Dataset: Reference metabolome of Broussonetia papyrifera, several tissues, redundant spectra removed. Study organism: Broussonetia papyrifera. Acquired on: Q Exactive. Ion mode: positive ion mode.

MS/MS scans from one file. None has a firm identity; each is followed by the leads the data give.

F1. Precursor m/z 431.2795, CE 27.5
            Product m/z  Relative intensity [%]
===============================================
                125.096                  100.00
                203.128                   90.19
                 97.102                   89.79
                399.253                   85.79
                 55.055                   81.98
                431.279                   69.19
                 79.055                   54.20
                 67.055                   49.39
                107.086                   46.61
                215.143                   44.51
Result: Best ion formula, uncertain: C26H39O5+.
Peaks:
- 55.055 C4H7+
- 67.055 C5H7+
- 79.055 C6H7+
- 97.102 C7H13+
- 107.086 C8H11+
- 125.096 C8H13O+
- 203.128 C10H19O4+
- 215.143 C15H19O+
- 399.253 C25H35O4+ loss of CH4O
- 431.279 C26H39O5+ precursor

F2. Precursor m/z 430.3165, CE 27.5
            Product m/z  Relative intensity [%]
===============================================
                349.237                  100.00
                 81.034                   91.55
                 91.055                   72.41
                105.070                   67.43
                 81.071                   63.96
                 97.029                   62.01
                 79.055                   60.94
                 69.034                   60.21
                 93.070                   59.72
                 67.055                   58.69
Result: Best ion formula, uncertain: C23H44NO6+.
Peaks:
- 67.055 C5H7+
- 69.034 C4H5O+
- 79.055 C6H7+
- 81.034 C5H5O+
- 81.071 C6H9+
- 91.055 C7H7+
- 93.070 C7H9+
- 97.029 C5H5O2+
- 105.070 C8H9+

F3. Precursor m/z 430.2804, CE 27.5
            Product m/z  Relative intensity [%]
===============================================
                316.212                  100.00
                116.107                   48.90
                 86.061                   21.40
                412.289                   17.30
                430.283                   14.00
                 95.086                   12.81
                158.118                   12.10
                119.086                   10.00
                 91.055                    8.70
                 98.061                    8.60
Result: Likely formula C22H39NO7 ([M+H]+, ion C22H40NO7+).
Peaks:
- 86.061 C4H8NO+
- 91.055 C7H7+
- 95.086 C7H11+
- 98.061 C5H8NO+
- 116.107 C6H14NO+
- 119.086 C9H11+
- 158.118 C8H16NO2+
- 316.212 C16H30NO5+
- 430.283 C22H40NO7+ precursor
